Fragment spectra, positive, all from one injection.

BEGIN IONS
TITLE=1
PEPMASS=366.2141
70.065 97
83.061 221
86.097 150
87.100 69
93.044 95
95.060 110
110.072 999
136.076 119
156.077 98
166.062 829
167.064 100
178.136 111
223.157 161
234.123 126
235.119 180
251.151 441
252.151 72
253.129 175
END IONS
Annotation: Tentatively CC(C)CC(N)C(=O)NC(Cc1cnc[nH]1)C(=O)N1CCCC1C(=O)O or a related isomer (C17H27N5O4, [M+H]+). Estimated probability 0.52. Retention 304 s.
Ranked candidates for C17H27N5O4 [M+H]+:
CC(C)CC(N)C(=O)NC(Cc1cnc[nH]1)C(=O)N1CCCC1C(=O)O: 39%
CCC(C)C(N)C(=O)NC(Cc1cnc[nH]1)C(=O)N1CCCC1C(=O)O: 17%
not listed: 44%
Peak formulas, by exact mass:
253.129 C11H17N4O3+
252.151 C16H18N3+
251.151 C12H19N4O2+
235.119 C11H15N4O2+
234.123 C12H16N3O2+
223.157 C13H21NO2+•
178.136 C12H18O+•
166.062 C7H8N3O2+
156.077 C6H10N3O2+
136.076 C8H10NO+
110.072 C5H8N3+
95.060 C5H7N2+
93.044 C5H5N2+
86.097 C5H12N+
83.061 C4H7N2+
70.065 C4H8N+

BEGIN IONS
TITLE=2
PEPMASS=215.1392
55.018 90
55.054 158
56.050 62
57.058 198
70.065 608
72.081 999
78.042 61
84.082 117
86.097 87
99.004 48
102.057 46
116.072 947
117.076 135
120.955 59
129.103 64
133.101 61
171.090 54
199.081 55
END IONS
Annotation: [M+H]+ of C10H18N2O3; probably Valylproline, CC(C)C(N)C(=O)N1CCCC1C(=O)O or a near isomer. Class: Carboxylic acids and derivatives. Estimated probability 0.73. Retention 305 s.
Ranked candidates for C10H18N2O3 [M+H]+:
Valylproline, CC(C)C(N)C(=O)N1CCCC1C(=O)O: 73%
not listed: 27%
Peak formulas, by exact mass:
129.103 C6H13N2O+ loss of C4H6O2
116.072 C5H10NO2+ loss of C5H9NO
86.097 C5H12N+
72.081 C4H10N+
70.065 C4H8N+
56.050 C3H6N+
55.054 C4H7+
55.018 C3H3O+

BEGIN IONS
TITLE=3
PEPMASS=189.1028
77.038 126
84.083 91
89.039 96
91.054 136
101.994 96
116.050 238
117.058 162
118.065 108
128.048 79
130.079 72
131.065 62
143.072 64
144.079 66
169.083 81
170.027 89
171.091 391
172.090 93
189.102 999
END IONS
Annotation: C11H13N2O+; most likely C11H12N2O as [M+H]+. No structure assigned. Estimated probability 0.86. Retention 305 s.
Peak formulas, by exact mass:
189.102 precursor
171.091 C11H11N2+ loss of H2O
130.079 C10H10+•
118.065 C8H8N+ loss of C3H5NO
117.058 C8H7N+•
116.050 C8H6N+ loss of C3H7NO
91.054 C7H7+ loss of C4H6N2O
89.039 C7H5+
77.038 C6H5+

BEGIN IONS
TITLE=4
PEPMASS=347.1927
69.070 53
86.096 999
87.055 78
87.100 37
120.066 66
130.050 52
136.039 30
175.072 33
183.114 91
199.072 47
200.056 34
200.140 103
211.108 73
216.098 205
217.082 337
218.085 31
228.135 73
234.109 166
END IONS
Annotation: Tentatively Ile-Asn-Thr, CCC(C)C(N)C(=O)NC(CC(N)=O)C(=O)NC(C(=O)O)C(C)O or a related isomer (C14H26N4O6, [M+H]+). Class: Polypeptides. Estimated probability 0.52. Retention 305 s.
Ranked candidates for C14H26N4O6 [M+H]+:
Ile-Asn-Thr, CCC(C)C(N)C(=O)NC(CC(N)=O)C(=O)NC(C(=O)O)C(C)O: 42%
Leu-Asn-Thr, CC(C)CC(N)C(=O)NC(CC(N)=O)C(=O)NC(C(=O)O)C(C)O: 7%
not listed: 51%
Peak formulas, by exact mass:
234.109 C8H16N3O5+
228.135 C10H18N3O3+
217.082 C8H13N2O5+
216.098 C8H14N3O4+
211.108 C10H15N2O3+
200.140 C9H18N3O2+
199.072 C8H11N2O4+
183.114 C9H15N2O2+
130.050 C5H8NO3+
120.066 C4H10NO3+
87.055 C3H7N2O+
86.096 C5H12N+
69.070 C5H9+

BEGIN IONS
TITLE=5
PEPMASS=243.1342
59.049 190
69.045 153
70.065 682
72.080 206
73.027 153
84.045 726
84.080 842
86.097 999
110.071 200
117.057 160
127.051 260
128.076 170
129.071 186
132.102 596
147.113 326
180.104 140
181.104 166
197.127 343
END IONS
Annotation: C11H19N2O4+; most likely C11H18N2O4 as [M+H]+. No structure assigned. Class: Carboxylic acids and derivatives. Estimated probability 0.78. Retention 305 s.
Ranked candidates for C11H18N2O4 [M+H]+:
Pyroglutamylleucine, CC(C)CC(NC(=O)C1CCC(=O)N1)C(=O)O: 11%
PyroglutamylIsoleucine, CCC(C)C(NC(=O)C1CCC(=O)N1)C(=O)O: 6%
CC1OC(=O)C(C(C)C)N(C)C(=O)CNC1=O (in silico): 5%
not listed: 78%
Peak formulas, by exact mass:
147.113 C6H15N2O2+ loss of C5H4O2
132.102 C6H14NO2+
129.071 C10H9+
117.057 C8H7N+•
86.097 C5H12N+
84.080 C5H10N+
84.045 C4H6NO+
72.080 C4H10N+
70.065 C4H8N+
69.045 C3H5N2+
59.049 C3H7O+

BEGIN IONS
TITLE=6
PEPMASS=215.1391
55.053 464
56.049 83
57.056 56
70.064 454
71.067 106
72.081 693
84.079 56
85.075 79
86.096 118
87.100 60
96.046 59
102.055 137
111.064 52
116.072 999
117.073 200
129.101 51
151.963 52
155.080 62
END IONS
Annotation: C10H19N2O3+; most likely C10H18N2O3 as [M+H]+. No structure assigned. Class: Carboxylic acids and derivatives. This scan alone may not settle the call. Estimated probability 0.88. Retention 305 s.
Peak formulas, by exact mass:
129.101 C6H13N2O+ loss of C4H6O2
116.072 C5H10NO2+ loss of C5H9NO
102.055 C4H8NO2+
86.096 C5H12N+
85.075 C4H9N2+
72.081 C4H10N+
56.049 C3H6N+

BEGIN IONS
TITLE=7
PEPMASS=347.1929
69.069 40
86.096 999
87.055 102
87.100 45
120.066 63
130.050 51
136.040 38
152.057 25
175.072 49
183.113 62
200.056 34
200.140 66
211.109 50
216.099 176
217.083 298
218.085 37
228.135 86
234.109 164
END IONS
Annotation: Tentatively Ile-Asn-Thr, CCC(C)C(N)C(=O)NC(CC(N)=O)C(=O)NC(C(=O)O)C(C)O or a related isomer (C14H26N4O6, [M+H]+). Class: Polypeptides. Estimated probability 0.52. Retention 306 s.
Ranked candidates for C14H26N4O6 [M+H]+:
Ile-Asn-Thr, CCC(C)C(N)C(=O)NC(CC(N)=O)C(=O)NC(C(=O)O)C(C)O: 42%
Leu-Asn-Thr, CC(C)CC(N)C(=O)NC(CC(N)=O)C(=O)NC(C(=O)O)C(C)O: 7%
not listed: 51%
Peak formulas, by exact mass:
234.109 C8H16N3O5+
228.135 C10H18N3O3+
217.083 C8H13N2O5+
216.099 C8H14N3O4+
211.109 C10H15N2O3+
200.140 C9H18N3O2+
183.113 C9H15N2O2+
175.072 C6H11N2O4+
130.050 C5H8NO3+
120.066 C4H10NO3+
87.055 C3H7N2O+
86.096 C5H12N+

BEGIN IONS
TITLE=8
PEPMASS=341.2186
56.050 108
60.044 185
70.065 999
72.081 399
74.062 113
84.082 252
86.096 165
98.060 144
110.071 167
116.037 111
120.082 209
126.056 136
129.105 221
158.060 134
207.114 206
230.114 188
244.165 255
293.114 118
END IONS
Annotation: Ion formula probably C16H29N4O4+. Estimated probability 0.53. Retention 306 s.
Peak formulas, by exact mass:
230.114 C9H16N3O4+
207.114 C11H15N2O2+
158.060 C10H8NO+
126.056 C6H8NO2+
120.082 C8H10N+
116.037 C7H4N2+•
110.071 C5H8N3+
98.060 C5H8NO+
86.096 C5H12N+
72.081 C4H10N+
70.065 C4H8N+
60.044 C2H6NO+
56.050 C3H6N+

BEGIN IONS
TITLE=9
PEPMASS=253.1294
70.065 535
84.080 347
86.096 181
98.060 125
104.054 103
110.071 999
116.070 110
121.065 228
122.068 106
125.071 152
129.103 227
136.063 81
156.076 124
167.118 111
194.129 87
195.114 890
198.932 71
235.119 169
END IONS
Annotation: Tentatively Histidylproline, NC(Cc1c[nH]cn1)C(=O)N1CCCC1C(=O)O or a related isomer (C11H16N4O3, [M+H]+). Class: Carboxylic acids and derivatives. Estimated probability 0.56. Retention 307 s.
Ranked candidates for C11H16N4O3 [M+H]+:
Histidylproline, NC(Cc1c[nH]cn1)C(=O)N1CCCC1C(=O)O: 47%
not listed: 53%
Peak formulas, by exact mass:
235.119 C11H15N4O2+ loss of H2O
195.114 C10H15N2O2+ loss of CH2N2O
194.129 C10H16N3O+ loss of CHNO2
167.118 C9H15N2O+ loss of C2H2N2O2
156.076 C6H10N3O2+ loss of C5H7NO
129.103 C6H13N2O+
125.071 C6H9N2O+
121.065 C8H9O+
116.070 C5H10NO2+
110.071 C5H8N3+
98.060 C5H8NO+
86.096 C5H12N+
84.080 C5H10N+
70.065 C4H8N+

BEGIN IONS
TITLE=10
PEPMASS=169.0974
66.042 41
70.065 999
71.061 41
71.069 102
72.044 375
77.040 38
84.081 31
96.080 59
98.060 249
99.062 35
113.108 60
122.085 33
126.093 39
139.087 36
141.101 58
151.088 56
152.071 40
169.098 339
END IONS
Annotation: [M+H]+ of C8H12N2O2; best candidate, uncertain: Cyclo(-Ala-Pro), CC1N=C(O)C2CCCN2C1=O. Class: Carboxylic acids and derivatives. Estimated probability 0.69. Retention 307 s.
Ranked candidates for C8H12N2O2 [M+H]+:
Cyclo(-Ala-Pro), CC1N=C(O)C2CCCN2C1=O: 69%
not listed: 31%
Peak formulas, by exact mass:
169.098 precursor
151.088 C8H11N2O+ loss of H2O
113.108 C6H13N2+ loss of C2O2
98.060 C5H8NO+ loss of C3H5NO
96.080 C6H10N+ loss of C2H3NO2
72.044 C3H6NO+ loss of C5H7NO
71.061 C3H7N2+ loss of C5H6O2
70.065 C4H8N+ loss of C4H5NO2

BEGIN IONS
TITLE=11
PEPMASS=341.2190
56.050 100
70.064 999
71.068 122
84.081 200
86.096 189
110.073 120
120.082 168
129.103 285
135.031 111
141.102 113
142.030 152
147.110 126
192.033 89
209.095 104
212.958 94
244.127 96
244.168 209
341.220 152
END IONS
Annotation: Ion formula probably C16H29N4O4+. Estimated probability 0.68. Retention 308 s.
Ranked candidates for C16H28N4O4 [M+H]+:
Lys-Pro-Pro, NCCCCC(N)C(=O)N1CCCC1C(=O)N1CCCC1C(=O)O: 6%
prolylprolyllysine, NCCCCC(NC(=O)C1CCCN1C(=O)C1CCCN1)C(=O)O: 4%
Pro-Lys-Pro, NCCCCC(NC(=O)C1CCCN1)C(=O)N1CCCC1C(=O)O: 4%
not listed: 86%
Peak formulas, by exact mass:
341.220 precursor
209.095 C13H11N3+•
141.102 C7H13N2O+
135.031 C5H3N4O+
129.103 C6H13N2O+
120.082 C8H10N+
86.096 C5H12N+
84.081 C5H10N+
70.064 C4H8N+
56.050 C3H6N+

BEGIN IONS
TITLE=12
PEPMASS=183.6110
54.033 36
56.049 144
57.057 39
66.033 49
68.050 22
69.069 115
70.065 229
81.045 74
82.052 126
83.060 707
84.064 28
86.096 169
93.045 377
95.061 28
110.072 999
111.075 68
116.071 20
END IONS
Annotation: No confident match or formula. Retention 308 s.

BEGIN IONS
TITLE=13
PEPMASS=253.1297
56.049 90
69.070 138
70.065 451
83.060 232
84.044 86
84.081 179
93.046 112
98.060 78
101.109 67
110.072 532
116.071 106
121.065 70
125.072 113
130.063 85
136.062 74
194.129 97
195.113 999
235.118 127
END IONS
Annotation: Tentatively Histidylproline, NC(Cc1c[nH]cn1)C(=O)N1CCCC1C(=O)O or a related isomer (C11H16N4O3, [M+H]+). Class: Carboxylic acids and derivatives. Estimated probability 0.55. Retention 308 s.
Ranked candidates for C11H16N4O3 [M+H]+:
Histidylproline, NC(Cc1c[nH]cn1)C(=O)N1CCCC1C(=O)O: 47%
not listed: 53%
Peak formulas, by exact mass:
195.113 C10H15N2O2+ loss of CH2N2O
194.129 C10H16N3O+ loss of CHNO2
121.065 C8H9O+
116.071 C5H10NO2+
110.072 C5H8N3+
98.060 C5H8NO+
84.081 C5H10N+
84.044 C4H6NO+
83.060 C4H7N2+
70.065 C4H8N+
69.070 C5H9+
56.049 C3H6N+

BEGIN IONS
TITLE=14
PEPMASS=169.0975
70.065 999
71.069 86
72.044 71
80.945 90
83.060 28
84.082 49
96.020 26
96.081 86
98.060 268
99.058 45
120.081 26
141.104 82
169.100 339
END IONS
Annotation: [M+H]+ of C8H12N2O2; best candidate, uncertain: Cyclo(-Ala-Pro), CC1N=C(O)C2CCCN2C1=O. Class: Carboxylic acids and derivatives. Estimated probability 0.69. Retention 308 s.
Ranked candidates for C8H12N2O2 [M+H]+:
Cyclo(-Ala-Pro), CC1N=C(O)C2CCCN2C1=O: 69%
not listed: 31%
Peak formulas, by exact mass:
98.060 C5H8NO+ loss of C3H5NO
96.081 C6H10N+ loss of C2H3NO2
84.082 C5H10N+ loss of C3H3NO2
72.044 C3H6NO+ loss of C5H7NO
70.065 C4H8N+ loss of C4H5NO2

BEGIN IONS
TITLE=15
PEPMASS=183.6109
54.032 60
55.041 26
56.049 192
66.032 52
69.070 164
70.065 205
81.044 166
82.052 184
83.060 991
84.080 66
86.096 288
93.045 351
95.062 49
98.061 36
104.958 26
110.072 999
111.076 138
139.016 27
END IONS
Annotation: Unassigned. Retention 309 s.

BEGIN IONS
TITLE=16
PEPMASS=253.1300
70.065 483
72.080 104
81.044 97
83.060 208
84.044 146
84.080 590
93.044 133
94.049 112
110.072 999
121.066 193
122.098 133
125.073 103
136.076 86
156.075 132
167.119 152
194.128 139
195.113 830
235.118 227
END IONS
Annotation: C11H17N4O3+; most likely C11H16N4O3 as [M+H]+. No structure assigned. Class: Carboxylic acids and derivatives. This scan alone may not settle the call. Estimated probability 0.93. Retention 309 s.
Ranked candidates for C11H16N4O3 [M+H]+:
Histidylproline, NC(Cc1c[nH]cn1)C(=O)N1CCCC1C(=O)O: 15%
Pro-His, O=C(O)C(Cc1cnc[nH]1)NC(=O)C1CCCN1: 5%
not listed: 80%
Peak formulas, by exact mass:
195.113 C10H15N2O2+ loss of CH2N2O
136.076 C8H10NO+
110.072 C5H8N3+
93.044 C5H5N2+
84.080 C5H10N+
84.044 C4H6NO+
83.060 C4H7N2+
72.080 C4H10N+
70.065 C4H8N+

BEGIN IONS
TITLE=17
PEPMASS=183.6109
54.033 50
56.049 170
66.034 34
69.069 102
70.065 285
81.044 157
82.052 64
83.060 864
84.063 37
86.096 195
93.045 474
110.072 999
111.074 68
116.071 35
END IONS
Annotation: Unknown. Retention 309 s.

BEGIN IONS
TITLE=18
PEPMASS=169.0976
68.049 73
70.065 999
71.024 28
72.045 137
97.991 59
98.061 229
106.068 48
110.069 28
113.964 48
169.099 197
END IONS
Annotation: [M+H]+ of C8H12N2O2; best candidate, uncertain: Cyclo(-Ala-Pro), CC1N=C(O)C2CCCN2C1=O. Class: Carboxylic acids and derivatives. Estimated probability 0.69. Retention 309 s.
Ranked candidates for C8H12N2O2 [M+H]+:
Cyclo(-Ala-Pro), CC1N=C(O)C2CCCN2C1=O: 69%
not listed: 31%
Peak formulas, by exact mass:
169.099 precursor
98.061 C5H8NO+ loss of C3H5NO
72.045 C3H6NO+ loss of C5H7NO
70.065 C4H8N+ loss of C4H5NO2
68.049 C4H6N+

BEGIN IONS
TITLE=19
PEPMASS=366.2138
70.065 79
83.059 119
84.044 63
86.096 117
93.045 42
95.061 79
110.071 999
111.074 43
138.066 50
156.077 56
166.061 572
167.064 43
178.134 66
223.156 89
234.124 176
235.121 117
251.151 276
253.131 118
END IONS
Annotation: Tentatively CC(C)CC(N)C(=O)NC(Cc1cnc[nH]1)C(=O)N1CCCC1C(=O)O or a related isomer (C17H27N5O4, [M+H]+). Estimated probability 0.52. Retention 310 s.
Ranked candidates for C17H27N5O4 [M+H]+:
CC(C)CC(N)C(=O)NC(Cc1cnc[nH]1)C(=O)N1CCCC1C(=O)O: 39%
CCC(C)C(N)C(=O)NC(Cc1cnc[nH]1)C(=O)N1CCCC1C(=O)O: 17%
not listed: 44%
Peak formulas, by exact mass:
253.131 C11H17N4O3+
251.151 C12H19N4O2+
235.121 C13H17NO3+•
234.124 C12H16N3O2+
223.156 C11H19N4O+
178.134 C10H16N3+
166.061 C7H8N3O2+
156.077 C6H10N3O2+
138.066 C6H8N3O+
110.071 C5H8N3+
95.061 C5H7N2+
93.045 C5H5N2+
86.096 C5H12N+
84.044 C4H6NO+
70.065 C4H8N+

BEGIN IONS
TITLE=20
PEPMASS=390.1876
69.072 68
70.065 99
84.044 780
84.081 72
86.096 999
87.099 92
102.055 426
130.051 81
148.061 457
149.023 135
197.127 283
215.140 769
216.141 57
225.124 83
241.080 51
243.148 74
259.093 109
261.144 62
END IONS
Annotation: Tentatively Glu-Leu-Glu, CC(C)CC(NC(=O)C(N)CCC(=O)O)C(=O)NC(CCC(=O)O)C(=O)O or a related isomer (C16H27N3O8, [M+H]+). Estimated probability 0.61. Retention 310 s.
Ranked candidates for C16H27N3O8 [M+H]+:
Glu-Leu-Glu, CC(C)CC(NC(=O)C(N)CCC(=O)O)C(=O)NC(CCC(=O)O)C(=O)O: 61%
Glu-Ile-Glu, CCC(C)C(NC(=O)C(N)CCC(=O)O)C(=O)NC(CCC(=O)O)C(=O)O: 4%
not listed: 35%
Peak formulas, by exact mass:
259.093 C10H15N2O6+
225.124 C11H17N2O3+
215.140 C10H19N2O3+
149.023 C8H5O3+
148.061 C5H10NO4+
130.051 C5H8NO3+
102.055 C4H8NO2+
86.096 C5H12N+
84.081 C5H10N+
84.044 C4H6NO+
70.065 C4H8N+

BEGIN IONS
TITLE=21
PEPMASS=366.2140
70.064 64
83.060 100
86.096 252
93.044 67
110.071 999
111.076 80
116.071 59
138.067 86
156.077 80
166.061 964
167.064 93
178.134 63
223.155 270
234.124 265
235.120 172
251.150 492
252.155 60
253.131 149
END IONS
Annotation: Tentatively CC(C)CC(N)C(=O)NC(Cc1cnc[nH]1)C(=O)N1CCCC1C(=O)O or a related isomer (C17H27N5O4, [M+H]+). Estimated probability 0.52. Retention 310 s.
Ranked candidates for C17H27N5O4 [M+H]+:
CC(C)CC(N)C(=O)NC(Cc1cnc[nH]1)C(=O)N1CCCC1C(=O)O: 39%
CCC(C)C(N)C(=O)NC(Cc1cnc[nH]1)C(=O)N1CCCC1C(=O)O: 17%
not listed: 44%
Peak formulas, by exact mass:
251.150 C12H19N4O2+
235.120 C11H15N4O2+
234.124 C12H16N3O2+
223.155 C11H19N4O+
178.134 C10H16N3+
166.061 C7H8N3O2+
156.077 C6H10N3O2+
138.067 C6H8N3O+
116.071 C5H10NO2+
110.071 C5H8N3+
93.044 C5H5N2+
86.096 C5H12N+
83.060 C4H7N2+
70.064 C4H8N+

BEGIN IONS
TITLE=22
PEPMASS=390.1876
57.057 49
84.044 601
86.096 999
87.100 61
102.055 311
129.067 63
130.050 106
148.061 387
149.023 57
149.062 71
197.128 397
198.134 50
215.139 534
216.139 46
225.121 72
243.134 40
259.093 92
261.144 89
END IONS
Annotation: Tentatively Glu-Leu-Glu, CC(C)CC(NC(=O)C(N)CCC(=O)O)C(=O)NC(CCC(=O)O)C(=O)O or a related isomer (C16H27N3O8, [M+H]+). Class: Polypeptides. Estimated probability 0.62. Retention 310 s.
Ranked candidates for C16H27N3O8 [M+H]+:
Glu-Leu-Glu, CC(C)CC(NC(=O)C(N)CCC(=O)O)C(=O)NC(CCC(=O)O)C(=O)O: 62%
Glu-Ile-Glu, CCC(C)C(NC(=O)C(N)CCC(=O)O)C(=O)NC(CCC(=O)O)C(=O)O: 4%
not listed: 34%
Peak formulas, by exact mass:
261.144 C11H21N2O5+
259.093 C10H15N2O6+
216.139 C14H18NO+
215.139 C10H19N2O3+
149.023 C8H5O3+
148.061 C5H10NO4+
130.050 C5H8NO3+
102.055 C4H8NO2+
86.096 C5H12N+
84.044 C4H6NO+

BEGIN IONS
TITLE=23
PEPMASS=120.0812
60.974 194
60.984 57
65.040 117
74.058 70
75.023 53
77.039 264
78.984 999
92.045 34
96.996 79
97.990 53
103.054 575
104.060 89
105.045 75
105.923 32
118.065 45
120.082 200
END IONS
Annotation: Ion formula probably C8H10N+. This scan alone may not settle the call. Much of the strong signal is not assigned to this ion. Retention 310 s.

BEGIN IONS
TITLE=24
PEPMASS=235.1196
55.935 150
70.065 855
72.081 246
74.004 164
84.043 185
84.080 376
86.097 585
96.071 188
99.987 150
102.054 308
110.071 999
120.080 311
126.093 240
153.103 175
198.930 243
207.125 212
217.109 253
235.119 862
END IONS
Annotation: [M+H]+ of C11H14N4O2; best candidate, uncertain: Cyclo(his-pro), O=C1C(Cc2cnc[nH]2)N=C(O)C2CCCN12. Estimated probability 0.58. Retention 311 s.
Ranked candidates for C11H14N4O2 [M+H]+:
Cyclo(his-pro), O=C1C(Cc2cnc[nH]2)N=C(O)C2CCCN12: 58%
not listed: 42%
Peak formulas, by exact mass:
235.119 precursor
217.109 C11H13N4O+ loss of H2O
207.125 C10H15N4O+ loss of CO
153.103 C8H13N2O+ loss of C3H2N2O
120.080 C8H10N+
110.071 C5H8N3+
86.097 C5H12N+
84.080 C5H10N+
72.081 C4H10N+
70.065 C4H8N+

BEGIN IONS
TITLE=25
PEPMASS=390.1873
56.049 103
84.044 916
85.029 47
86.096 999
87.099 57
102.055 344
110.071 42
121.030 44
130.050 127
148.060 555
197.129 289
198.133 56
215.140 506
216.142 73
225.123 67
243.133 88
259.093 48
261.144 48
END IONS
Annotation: Tentatively Glu-Leu-Glu, CC(C)CC(NC(=O)C(N)CCC(=O)O)C(=O)NC(CCC(=O)O)C(=O)O or a related isomer (C16H27N3O8, [M+H]+). Class: Polypeptides. Estimated probability 0.62. Retention 311 s.
Ranked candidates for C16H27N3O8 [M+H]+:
Glu-Leu-Glu, CC(C)CC(NC(=O)C(N)CCC(=O)O)C(=O)NC(CCC(=O)O)C(=O)O: 62%
Glu-Ile-Glu, CCC(C)C(NC(=O)C(N)CCC(=O)O)C(=O)NC(CCC(=O)O)C(=O)O: 4%
not listed: 34%
Peak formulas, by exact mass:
259.093 C10H15N2O6+
225.123 C11H17N2O3+
215.140 C10H19N2O3+
197.129 C10H17N2O2+
148.060 C5H10NO4+
130.050 C5H8NO3+
121.030 C7H5O2+
110.071 C5H8N3+
102.055 C4H8NO2+
86.096 C5H12N+
85.029 C4H5O2+
84.044 C4H6NO+
56.049 C3H6N+

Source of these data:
Organism or sample type: Pseudomonas aeruginosa
MS platform: timsTOF Pro
This injection: medium: LB medium; time: grown to OD600 about 2; method: reversed-phase C18 LC-MS, ESI positive, timsTOF Pro; strain: isolate CH4591; material: bacterial cell pellet; extract: methanol
Data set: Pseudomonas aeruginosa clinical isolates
